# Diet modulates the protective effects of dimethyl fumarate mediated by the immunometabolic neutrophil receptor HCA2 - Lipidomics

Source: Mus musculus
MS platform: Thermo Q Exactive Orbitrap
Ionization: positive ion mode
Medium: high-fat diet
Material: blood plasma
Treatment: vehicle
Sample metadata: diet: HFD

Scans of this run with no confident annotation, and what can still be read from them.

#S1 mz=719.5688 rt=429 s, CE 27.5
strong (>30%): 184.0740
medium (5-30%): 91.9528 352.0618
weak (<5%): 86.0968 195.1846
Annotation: Best ion formula, uncertain: C39H80N2O7P+. Confidence 0.81.
Assigned peaks: 184.0740 C5H15NO4P+

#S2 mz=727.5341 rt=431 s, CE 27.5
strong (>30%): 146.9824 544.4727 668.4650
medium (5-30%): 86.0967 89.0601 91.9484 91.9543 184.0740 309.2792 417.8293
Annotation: Probably SM 33:1;O3, C38H77N2O7P, as [M+Na]+. Confidence 0.80.
Assigned peaks: 668.4650 C35H68NNaO7P+ (loss of C3H9N) | 146.9824 C2H5NaO4P+ | 86.0967 C5H12N+

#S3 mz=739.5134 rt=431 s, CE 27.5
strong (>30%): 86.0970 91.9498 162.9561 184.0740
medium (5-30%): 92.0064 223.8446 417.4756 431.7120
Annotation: Probably SM 34:2;O2, C39H77N2O6P, as [M+K]+. Another ion of the same compound would help confirm this. Confidence 0.78.
Assigned peaks: 162.9561 C2H5KO4P+ | 86.0970 C5H12N+

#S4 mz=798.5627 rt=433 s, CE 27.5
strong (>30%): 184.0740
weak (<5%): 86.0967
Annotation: Probably PC 36:4;O, C44H80NO9P, as [M+H]+. Confidence 0.86.
Assigned peaks: 184.0740 C5H15NO4P+

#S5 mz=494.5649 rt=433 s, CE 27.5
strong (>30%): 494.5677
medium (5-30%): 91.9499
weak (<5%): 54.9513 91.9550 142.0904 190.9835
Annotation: Likely inorganic or metal-containing ion. A better scan would help confirm this. Confidence 0.78.

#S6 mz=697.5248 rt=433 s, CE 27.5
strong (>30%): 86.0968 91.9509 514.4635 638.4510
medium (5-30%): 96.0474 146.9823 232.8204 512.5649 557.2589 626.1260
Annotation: [M+Na]+ of SM 32:1;O2, C37H75N2O6P. A better scan would help confirm this. Confidence 0.90.
Assigned peaks: 638.4510 C34H66NNaO6P+ (loss of C3H9N) | 146.9823 C2H5NaO4P+ | 86.0968 C5H12N+

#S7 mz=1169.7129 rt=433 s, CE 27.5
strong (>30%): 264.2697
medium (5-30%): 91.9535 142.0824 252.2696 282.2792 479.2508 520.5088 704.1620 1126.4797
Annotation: [M+H]+ of C57H104N2O22; a weak lead is CCCCCCCCCCCCCC=CC(O)C(COC1OC(CO)C(OC2OC(CO)C(O)C(OC3(C(=O)O)CC(O)C(NC(=O)CO)C(C(O)C(O)CO)O3)C2O)C(O)C1O)NC(=O)CCCCCCCCCCCCCCC or something close to it. Confidence 0.51.
Structure candidates for C57H104N2O22 [M+H]+, most likely first: 16% CCCCCCCCCCCCCC=CC(O)C(COC1OC(CO)C(OC2OC(CO)C(O)C(OC3(C(=O)O)CC(O)C(NC(=O)CO)C(C(O)C(O)CO)O3)C2O)C(O)C1O)NC(=O)CCCCCCCCCCCCCCC | 84% not listed
Assigned peaks: 282.2792 C18H36NO+ | 264.2697 C18H34N+ | 252.2696 C17H34N+

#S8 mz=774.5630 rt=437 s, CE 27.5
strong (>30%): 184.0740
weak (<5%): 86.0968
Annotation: Ion C42H81NO9P+, likely [M+H]+ of C42H80NO9P; structure open. Class: Glycerophospholipids. Confidence 0.81.
Assigned peaks: 184.0740 C5H15NO4P+

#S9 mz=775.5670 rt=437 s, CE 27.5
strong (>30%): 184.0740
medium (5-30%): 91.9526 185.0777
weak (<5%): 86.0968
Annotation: Probably PC 34:2;O, C42H80NO9P, as [M+H]+. What was isolated is the M+1 isotope of that ion. Confidence 0.75.

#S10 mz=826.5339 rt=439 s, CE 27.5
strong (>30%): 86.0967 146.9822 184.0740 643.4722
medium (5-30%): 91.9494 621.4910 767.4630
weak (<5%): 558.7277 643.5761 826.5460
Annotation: Ion C46H78NNaO8P+, likely [M+Na]+ of C46H78NO8P; structure open. Class: Glycerophospholipids. Confidence 0.87.
Assigned peaks: 826.5460 C46H78NNaO8P+ precursor | 767.4630 C43H69NaO8P+ (loss of C3H9N) | 146.9822 C2H5NaO4P+ | 86.0967 C5H12N+

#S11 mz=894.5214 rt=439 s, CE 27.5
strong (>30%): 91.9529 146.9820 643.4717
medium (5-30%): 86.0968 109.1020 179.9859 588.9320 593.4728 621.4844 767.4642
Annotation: By mass alone: 109.1020 C8H13+, 86.0968 C5H12N+. Often a marker: 86.0968 (leucine or isoleucine immonium); isomers are possible. No formula scored well. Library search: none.

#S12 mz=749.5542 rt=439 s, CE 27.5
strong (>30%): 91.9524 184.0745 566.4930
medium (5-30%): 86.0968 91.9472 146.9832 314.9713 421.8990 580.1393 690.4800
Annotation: Ion C41H79N2NaO6P+, likely [M+Na]+ of C41H79N2O6P; structure open. A better scan would help confirm this. Confidence 0.92.
Assigned peaks: 146.9832 C2H5NaO4P+ | 86.0968 C5H12N+

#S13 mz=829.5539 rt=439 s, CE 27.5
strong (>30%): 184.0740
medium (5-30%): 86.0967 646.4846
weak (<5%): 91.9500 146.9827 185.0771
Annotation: Best ion formula, uncertain: C47H78N2O8P+. Another ion of the same compound would help confirm this. Confidence 0.61.
Assigned peaks: 184.0740 C5H15NO4P+ | 86.0967 C5H12N+

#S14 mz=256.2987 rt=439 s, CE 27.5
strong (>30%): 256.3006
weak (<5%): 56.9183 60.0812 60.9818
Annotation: Composition C17H38N+; not identified further.

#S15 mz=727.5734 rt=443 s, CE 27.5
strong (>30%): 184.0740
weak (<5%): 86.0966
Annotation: Ion C41H80N2O6P+, likely [M+H]+ of C41H79N2O6P; structure open. Class: Sphingolipids. Confidence 0.88.
Assigned peaks: 184.0740 C5H15NO4P+ | 86.0966 C5H12N+

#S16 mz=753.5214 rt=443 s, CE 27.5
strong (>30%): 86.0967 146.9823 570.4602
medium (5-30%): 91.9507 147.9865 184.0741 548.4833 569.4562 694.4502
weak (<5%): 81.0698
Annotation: A weak lead: PC 32:2, C40H76NO8P, [M+Na]+. What was isolated is the M+1 isotope of that ion. Confidence 0.62.

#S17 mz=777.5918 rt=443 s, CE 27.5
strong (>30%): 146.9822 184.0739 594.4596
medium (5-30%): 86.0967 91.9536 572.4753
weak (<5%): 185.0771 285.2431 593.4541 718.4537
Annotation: Ion C45H82N2O6P+, likely [M+H]+ of C45H81N2O6P; structure open. Confidence 0.76. The spectrum may be mixed.
Assigned peaks: 285.2431 C17H33O3+ | 184.0739 C5H15NO4P+ | 86.0967 C5H12N+

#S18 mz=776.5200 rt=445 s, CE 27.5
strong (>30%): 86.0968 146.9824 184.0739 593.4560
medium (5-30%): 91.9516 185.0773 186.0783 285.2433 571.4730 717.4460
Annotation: A weak lead: PC 34:4, C42H76NO8P, [M+Na]+. Confidence 0.52.
Assigned peaks: 717.4460 C39H67NaO8P+ (loss of C3H9N) | 285.2433 C17H33O3+ | 146.9824 C2H5NaO4P+ | 86.0968 C5H12N+

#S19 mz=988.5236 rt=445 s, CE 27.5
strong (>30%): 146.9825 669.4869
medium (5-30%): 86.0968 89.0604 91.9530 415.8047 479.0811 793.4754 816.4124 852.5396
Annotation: By mass alone: 89.0604 C4H9O2+, 86.0968 C5H12N+. Often a marker: 86.0968 (leucine or isoleucine immonium); isomers are possible. No formula scored well. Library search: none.

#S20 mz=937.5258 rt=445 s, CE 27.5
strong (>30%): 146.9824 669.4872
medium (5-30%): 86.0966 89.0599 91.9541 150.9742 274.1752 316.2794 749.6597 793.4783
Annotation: By mass alone: 89.0599 C4H9O2+, 86.0966 C5H12N+. Often a marker: 89.0599 (polyethylene glycol unit), 86.0966 (leucine or isoleucine immonium); isomers are possible. No formula scored well. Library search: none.

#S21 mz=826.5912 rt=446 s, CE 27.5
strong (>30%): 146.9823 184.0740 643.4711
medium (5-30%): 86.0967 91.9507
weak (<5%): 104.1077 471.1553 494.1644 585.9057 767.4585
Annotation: Probably PC 38:4;O, C46H84NO9P, as [M+H]+. Confidence 0.76. The spectrum may be mixed.
Assigned peaks: 643.4711 C36H68O7P+ | 184.0740 C5H15NO4P+ | 86.0967 C5H12N+

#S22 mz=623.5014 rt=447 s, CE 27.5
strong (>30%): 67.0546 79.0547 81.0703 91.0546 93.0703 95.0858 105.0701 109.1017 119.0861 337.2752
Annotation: Best ion formula, uncertain: C41H67O4+.
Assigned peaks: 337.2752 C21H37O3+ | 119.0861 C9H11+ | 109.1017 C8H13+ | 105.0701 C8H9+ | 95.0858 C7H11+ | 93.0703 C7H9+ | 91.0546 C7H7+ | 81.0703 C6H9+ | 79.0547 C6H7+ | 67.0546 C5H7+

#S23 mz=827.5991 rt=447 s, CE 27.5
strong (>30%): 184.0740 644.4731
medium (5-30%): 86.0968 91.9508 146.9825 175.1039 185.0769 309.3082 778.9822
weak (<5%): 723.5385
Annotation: Probably PC 38:4;O, C46H84NO9P, as [M+H]+. What was isolated is the M+1 isotope of that ion. Confidence 0.72. The spectrum may be mixed.

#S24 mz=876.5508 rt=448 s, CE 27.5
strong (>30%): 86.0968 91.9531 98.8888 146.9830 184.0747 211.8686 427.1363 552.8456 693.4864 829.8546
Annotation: Composition C50H80NNaO8P+; not identified further. A better scan would help confirm this. Much of the strong signal is not assigned to this ion.

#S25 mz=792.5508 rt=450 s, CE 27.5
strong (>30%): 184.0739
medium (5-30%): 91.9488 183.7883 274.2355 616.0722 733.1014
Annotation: Best ion formula, uncertain: C45H79NO8P+. Class: Glycerophospholipids. Confidence 0.80.
Assigned peaks: 184.0739 C5H15NO4P+

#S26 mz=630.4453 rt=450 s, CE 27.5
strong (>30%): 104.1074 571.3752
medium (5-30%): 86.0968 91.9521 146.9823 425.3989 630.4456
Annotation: Probably LPC 24:0, C32H66NO7P, as [M+Na]+. Confidence 0.76.
Assigned peaks: 630.4456 C32H66NNaO7P+ precursor | 571.3752 C29H57NaO7P+ (loss of C3H9N) | 425.3989 C27H53O3+ | 146.9823 C2H5NaO4P+ | 104.1074 C5H14NO+ | 86.0968 C5H12N+

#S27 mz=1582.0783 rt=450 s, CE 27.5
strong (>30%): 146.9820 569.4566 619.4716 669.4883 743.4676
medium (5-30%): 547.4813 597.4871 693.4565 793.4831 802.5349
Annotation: Composition C88H156N2NaO16P2+; not identified further. Another ion of the same compound would help confirm this. Much of the strong signal is not assigned to this ion.

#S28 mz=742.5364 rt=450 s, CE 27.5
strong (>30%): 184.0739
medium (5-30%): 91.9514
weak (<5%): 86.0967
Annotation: Best ion formula, uncertain: C41H77NO8P+. Confidence 0.83.
Assigned peaks: 184.0739 C5H15NO4P+

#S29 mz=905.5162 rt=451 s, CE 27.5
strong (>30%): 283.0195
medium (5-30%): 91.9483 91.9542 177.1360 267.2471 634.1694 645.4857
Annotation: Ion C47H79NaO13P+, likely [M+Na]+ of C47H79O13P; structure open. Confidence 0.85.
Assigned peaks: 283.0195 C6H13NaO9P+

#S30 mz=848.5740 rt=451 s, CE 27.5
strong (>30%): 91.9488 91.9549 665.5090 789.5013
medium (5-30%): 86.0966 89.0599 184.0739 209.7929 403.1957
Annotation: Mass differences fit C3H9N to 789.5013. By mass alone: 89.0599 C4H9O2+, 86.0966 C5H12N+. Often a marker: 89.0599 (polyethylene glycol unit); isomers are possible. No formula scored well. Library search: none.

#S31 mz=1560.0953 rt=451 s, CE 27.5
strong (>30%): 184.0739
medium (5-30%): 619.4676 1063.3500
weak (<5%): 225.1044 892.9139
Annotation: Probably PC 36:5, C44H78NO8P, as [2M+H]+. Another ion of the same compound would help confirm this. Confidence 0.89.
Assigned peaks: 184.0739 C5H15NO4P+

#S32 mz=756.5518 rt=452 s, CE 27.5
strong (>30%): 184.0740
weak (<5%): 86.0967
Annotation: Ion C42H79NO8P+, likely [M+H]+ of C42H78NO8P; structure open. Class: Glycerophospholipids. Confidence 0.93.
Assigned peaks: 184.0740 C5H15NO4P+

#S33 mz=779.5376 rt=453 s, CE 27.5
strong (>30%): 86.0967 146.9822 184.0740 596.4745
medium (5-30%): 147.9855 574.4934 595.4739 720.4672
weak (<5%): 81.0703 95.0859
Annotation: Probably PC 34:3, C42H78NO8P, as [M+Na]+. What was isolated is the M+1 isotope of that ion. Confidence 0.80.

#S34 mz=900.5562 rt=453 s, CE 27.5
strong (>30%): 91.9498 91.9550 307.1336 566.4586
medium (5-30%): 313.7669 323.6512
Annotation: Best ion formula, uncertain: C47H83NO13P+. Another ion of the same compound would help confirm this. Much of the strong signal is not assigned to this ion.
